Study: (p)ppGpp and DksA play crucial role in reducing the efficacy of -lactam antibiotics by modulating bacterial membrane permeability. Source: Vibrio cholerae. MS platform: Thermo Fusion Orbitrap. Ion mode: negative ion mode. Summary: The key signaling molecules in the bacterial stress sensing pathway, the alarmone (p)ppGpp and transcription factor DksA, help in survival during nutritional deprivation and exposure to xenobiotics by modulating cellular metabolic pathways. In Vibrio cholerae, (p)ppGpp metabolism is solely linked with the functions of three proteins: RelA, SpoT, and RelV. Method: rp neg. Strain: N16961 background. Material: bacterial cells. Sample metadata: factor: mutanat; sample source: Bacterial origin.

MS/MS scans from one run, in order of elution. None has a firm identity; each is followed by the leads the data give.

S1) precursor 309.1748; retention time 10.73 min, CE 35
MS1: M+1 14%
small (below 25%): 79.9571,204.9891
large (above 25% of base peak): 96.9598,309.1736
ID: Likely C12-ae1s (tentative), CCCCCCCCCCCCOCCOS(=O)(=O)O or a close isomer (C14H30O5S, [M-H]-). Confidence 0.80.
Fragment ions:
96.9598 HO4S-
309.1736 precursor
Ranked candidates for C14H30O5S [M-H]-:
C12-ae1s (tentative), CCCCCCCCCCCCOCCOS(=O)(=O)O (80%)
something else (20%)

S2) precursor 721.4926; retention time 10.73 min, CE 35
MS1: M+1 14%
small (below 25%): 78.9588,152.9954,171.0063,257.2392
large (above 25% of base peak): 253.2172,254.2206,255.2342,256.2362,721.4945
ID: Composition C38H72O10P-; not identified further. The selected precursor is its M+2 isotope peak.

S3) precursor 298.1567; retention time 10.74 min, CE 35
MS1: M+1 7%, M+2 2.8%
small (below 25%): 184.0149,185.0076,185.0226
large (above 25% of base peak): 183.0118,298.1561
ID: Likely formula C16H26O3S ([M-H]-, ion C16H25O3S-). The selected precursor is its M+1 isotope peak. Confidence 0.93.

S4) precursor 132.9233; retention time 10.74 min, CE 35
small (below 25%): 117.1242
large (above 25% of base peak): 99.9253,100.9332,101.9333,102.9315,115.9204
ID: Likely inorganic or metal-containing ion. Confidence 0.80.

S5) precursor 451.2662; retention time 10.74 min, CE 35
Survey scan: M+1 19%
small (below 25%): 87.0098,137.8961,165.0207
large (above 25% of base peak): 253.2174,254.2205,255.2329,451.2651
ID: Best ion formula, uncertain: C21H41NO7P-. The selected precursor is its M+1 isotope peak.

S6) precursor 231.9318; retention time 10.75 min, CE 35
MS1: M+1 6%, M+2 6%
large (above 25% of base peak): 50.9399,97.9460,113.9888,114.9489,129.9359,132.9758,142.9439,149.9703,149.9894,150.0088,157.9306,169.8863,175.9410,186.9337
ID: Likely inorganic or metal-containing ion. Confidence 0.80.

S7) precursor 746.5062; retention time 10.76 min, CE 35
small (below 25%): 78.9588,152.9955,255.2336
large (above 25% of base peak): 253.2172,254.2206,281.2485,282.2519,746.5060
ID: Best ion formula, uncertain: C40H74O10P-.

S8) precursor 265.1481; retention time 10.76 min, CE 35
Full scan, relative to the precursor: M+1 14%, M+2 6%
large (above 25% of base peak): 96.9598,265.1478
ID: Likely Dodecyl sulfate, CCCCCCCCCCCCOS(=O)(=O)O or a close isomer (C12H26O4S, [M-H]-). This scan alone may not settle the call. Confidence 0.74.
Fragment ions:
96.9598 HO4S-
265.1478 precursor
Ranked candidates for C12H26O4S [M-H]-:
Dodecyl sulfate, CCCCCCCCCCCCOS(=O)(=O)O (74%)
something else (26%)

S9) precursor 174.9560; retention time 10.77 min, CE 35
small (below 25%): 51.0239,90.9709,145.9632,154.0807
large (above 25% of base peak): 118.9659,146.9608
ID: Likely calcium adduct ion: CaC3H3O6-. Confidence 0.89.

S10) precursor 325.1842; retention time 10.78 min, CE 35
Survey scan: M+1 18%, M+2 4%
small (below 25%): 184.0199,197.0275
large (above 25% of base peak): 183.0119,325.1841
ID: Tentatively 4-dodecan-6-ylbenzenesulfonic acid, CCCCCCC(CCCCC)c1ccc(S(=O)(=O)O)cc1 or a related isomer (C18H30O3S, [M-H]-). Confidence 0.52.
Fragment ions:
183.0119 C8H7O3S-
184.0199 C8H8O3S-•
197.0275 C9H9O3S-
325.1841 precursor
Ranked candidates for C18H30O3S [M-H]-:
4-dodecan-3-ylbenzenesulfonic acid, CCCCCCCCCC(CC)c1ccc(S(=O)(=O)O)cc1 (30%)
4-dodecan-2-ylbenzenesulfonic acid, CCCCCCCCCCC(C)c1ccc(S(=O)(=O)O)cc1 (9%)
4-dodecan-6-ylbenzenesulfonic acid, CCCCCCC(CCCCC)c1ccc(S(=O)(=O)O)cc1 (3%)
4-(4,6,8-trimethylnonan-3-yl)benzenesulfonic acid, CCC(c1ccc(S(=O)(=O)O)cc1)C(C)CC(C)CC(C)C (3%)
something else (55%)

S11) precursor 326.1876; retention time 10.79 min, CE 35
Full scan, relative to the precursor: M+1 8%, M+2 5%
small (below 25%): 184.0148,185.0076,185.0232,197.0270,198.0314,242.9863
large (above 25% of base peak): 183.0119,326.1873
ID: Tentatively 4-dodecan-6-ylbenzenesulfonic acid, CCCCCCC(CCCCC)c1ccc(S(=O)(=O)O)cc1 or a related isomer (C18H30O3S, [M-H]-). The selected precursor is its M+1 isotope peak. Confidence 0.51.

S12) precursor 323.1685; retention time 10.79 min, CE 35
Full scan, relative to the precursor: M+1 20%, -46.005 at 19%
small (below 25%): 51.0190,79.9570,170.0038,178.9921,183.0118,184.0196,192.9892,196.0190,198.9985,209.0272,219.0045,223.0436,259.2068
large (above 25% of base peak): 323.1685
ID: Best ion formula, uncertain: C18H27O3S-. Confidence 0.90.
Fragment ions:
170.0038 C7H6O3S-•
183.0118 C8H7O3S-
184.0196 C8H8O3S-•
196.0190 C9H8O3S-•
209.0272 C10H9O3S-
223.0436 C11H11O3S-
259.2068 C18H27O- loss of O2S
323.1685 precursor

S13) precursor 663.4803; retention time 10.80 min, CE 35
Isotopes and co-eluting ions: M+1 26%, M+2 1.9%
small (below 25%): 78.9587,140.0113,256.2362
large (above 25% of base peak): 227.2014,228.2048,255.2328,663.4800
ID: Lipid PE 30:0 (C35H70NO8P, [M-H]-); chains and positions are not fixed. The selected precursor is its M+1 isotope peak. Confidence 0.92.

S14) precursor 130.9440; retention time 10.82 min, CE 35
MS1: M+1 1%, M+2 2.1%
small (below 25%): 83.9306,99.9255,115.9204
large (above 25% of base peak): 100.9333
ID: Likely inorganic or metal-containing ion. Confidence 0.80.

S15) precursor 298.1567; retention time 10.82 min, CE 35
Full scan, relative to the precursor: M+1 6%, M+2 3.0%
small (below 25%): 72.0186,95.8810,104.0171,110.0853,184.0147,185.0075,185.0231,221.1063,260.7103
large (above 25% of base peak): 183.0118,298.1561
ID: Likely formula C16H26O3S ([M-H]-, ion C16H25O3S-). The selected precursor is its M+1 isotope peak. Confidence 0.93.

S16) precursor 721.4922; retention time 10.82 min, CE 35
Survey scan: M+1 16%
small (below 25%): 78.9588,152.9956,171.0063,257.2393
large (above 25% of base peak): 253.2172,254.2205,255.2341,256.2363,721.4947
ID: Composition C38H72O10P-; not identified further. The selected precursor is its M+2 isotope peak.

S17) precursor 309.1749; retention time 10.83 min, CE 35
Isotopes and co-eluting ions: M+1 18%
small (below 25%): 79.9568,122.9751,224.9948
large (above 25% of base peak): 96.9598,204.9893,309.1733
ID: Likely C12-ae1s (tentative), CCCCCCCCCCCCOCCOS(=O)(=O)O or a close isomer (C14H30O5S, [M-H]-). Confidence 0.77.
Fragment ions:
96.9598 HO4S-
122.9751 C2H3O4S-
309.1733 precursor
Ranked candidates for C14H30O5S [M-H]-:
C12-ae1s (tentative), CCCCCCCCCCCCOCCOS(=O)(=O)O (77%)
something else (23%)

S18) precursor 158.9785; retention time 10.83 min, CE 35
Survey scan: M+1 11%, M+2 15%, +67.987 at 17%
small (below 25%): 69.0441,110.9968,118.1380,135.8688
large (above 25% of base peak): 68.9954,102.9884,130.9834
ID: Likely magnesium adduct ion: MgC3H3O6-. This scan alone may not settle the call. Confidence 0.84.

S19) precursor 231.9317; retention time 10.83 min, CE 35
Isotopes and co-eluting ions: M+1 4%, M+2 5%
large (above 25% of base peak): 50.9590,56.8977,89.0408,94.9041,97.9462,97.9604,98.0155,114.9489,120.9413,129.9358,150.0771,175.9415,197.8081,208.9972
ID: Likely inorganic or metal-containing ion. Confidence 0.65.

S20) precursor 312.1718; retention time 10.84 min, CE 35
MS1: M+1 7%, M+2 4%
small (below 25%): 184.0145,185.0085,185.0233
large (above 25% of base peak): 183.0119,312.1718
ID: Likely formula C17H28O3S ([M-H]-, ion C17H27O3S-). Likely class: Benzene and substituted derivatives. The selected precursor is its M+1 isotope peak. Confidence 0.93.

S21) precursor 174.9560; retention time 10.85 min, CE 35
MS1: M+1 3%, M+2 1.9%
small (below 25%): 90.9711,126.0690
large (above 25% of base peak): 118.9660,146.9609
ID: Likely calcium adduct ion: CaC3H3O6-. Confidence 0.89.

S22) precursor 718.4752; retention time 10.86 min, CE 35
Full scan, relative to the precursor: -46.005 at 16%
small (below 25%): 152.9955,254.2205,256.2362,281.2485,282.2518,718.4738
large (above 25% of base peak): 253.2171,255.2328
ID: Composition C38H70O10P-; not identified further. The selected precursor is its M+1 isotope peak. Confidence 0.98.

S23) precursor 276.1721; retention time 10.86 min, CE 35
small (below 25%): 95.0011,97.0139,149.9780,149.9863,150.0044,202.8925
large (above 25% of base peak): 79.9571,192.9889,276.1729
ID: Composition C14H27O3S-; not identified further. The selected precursor is its M+1 isotope peak.

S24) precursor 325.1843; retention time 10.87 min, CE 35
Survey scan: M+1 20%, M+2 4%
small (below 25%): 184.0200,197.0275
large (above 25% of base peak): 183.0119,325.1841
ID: Tentatively 4-dodecan-6-ylbenzenesulfonic acid, CCCCCCC(CCCCC)c1ccc(S(=O)(=O)O)cc1 or a related isomer (C18H30O3S, [M-H]-). Confidence 0.52.
Fragment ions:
183.0119 C8H7O3S-
184.0200 C8H8O3S-•
197.0275 C9H9O3S-
325.1841 precursor
Ranked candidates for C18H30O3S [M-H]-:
4-dodecan-3-ylbenzenesulfonic acid, CCCCCCCCCC(CC)c1ccc(S(=O)(=O)O)cc1 (30%)
4-dodecan-2-ylbenzenesulfonic acid, CCCCCCCCCCC(C)c1ccc(S(=O)(=O)O)cc1 (9%)
4-dodecan-6-ylbenzenesulfonic acid, CCCCCCC(CCCCC)c1ccc(S(=O)(=O)O)cc1 (3%)
4-(4,6,8-trimethylnonan-3-yl)benzenesulfonic acid, CCC(c1ccc(S(=O)(=O)O)cc1)C(C)CC(C)CC(C)C (3%)
something else (55%)

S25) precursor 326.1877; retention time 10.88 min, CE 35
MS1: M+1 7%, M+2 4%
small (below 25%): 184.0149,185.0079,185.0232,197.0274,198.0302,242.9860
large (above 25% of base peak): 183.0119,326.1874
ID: Tentatively 4-dodecan-6-ylbenzenesulfonic acid, CCCCCCC(CCCCC)c1ccc(S(=O)(=O)O)cc1 or a related isomer (C18H30O3S, [M-H]-). The selected precursor is its M+1 isotope peak. Confidence 0.51.

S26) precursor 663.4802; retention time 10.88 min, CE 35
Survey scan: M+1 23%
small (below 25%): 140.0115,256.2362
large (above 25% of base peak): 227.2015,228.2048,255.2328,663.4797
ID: Lipid PE 30:0 (C35H70NO8P, [M-H]-); chains and positions are not fixed. The selected precursor is its M+1 isotope peak. Confidence 0.92.

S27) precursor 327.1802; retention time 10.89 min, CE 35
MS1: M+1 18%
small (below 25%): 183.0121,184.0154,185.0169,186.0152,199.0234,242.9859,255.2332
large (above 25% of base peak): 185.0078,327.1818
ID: Best ion formula, uncertain: C18H29O3S-. The selected precursor is its M+2 isotope peak.

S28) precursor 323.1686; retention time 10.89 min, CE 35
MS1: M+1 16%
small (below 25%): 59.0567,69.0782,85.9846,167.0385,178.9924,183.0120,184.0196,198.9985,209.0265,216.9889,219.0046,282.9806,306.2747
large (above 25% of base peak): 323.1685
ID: Likely formula C18H28O3S ([M-H]-, ion C18H27O3S-).

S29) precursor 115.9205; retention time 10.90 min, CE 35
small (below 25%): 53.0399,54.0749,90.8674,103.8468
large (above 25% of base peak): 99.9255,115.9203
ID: Likely inorganic or metal-containing ion. Confidence 0.65.
